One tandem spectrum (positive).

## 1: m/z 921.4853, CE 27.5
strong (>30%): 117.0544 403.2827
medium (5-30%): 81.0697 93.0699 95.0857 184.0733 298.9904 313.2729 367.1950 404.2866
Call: Tentatively the lipid PI 38:6 (C47H79O13P, [M+K]+). This ion alone may not settle the call. The spectrum may be mixed. It comes off at 13.8 min.
Peak formulas, by exact mass: 403.2827 C25H39O4+ | 313.2729 C19H37O3+ | 117.0544 C5H9O3+ | 95.0857 C7H11+ | 93.0699 C7H9+ | 81.0697 C6H9+

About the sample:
MS platform: Thermo Q Exactive Orbitrap
Run type: pooled QC
Method: positive mode
Sample metadata: sample source: Heart; genotype: WT; treatment: Control Diet; material: Heart
Title: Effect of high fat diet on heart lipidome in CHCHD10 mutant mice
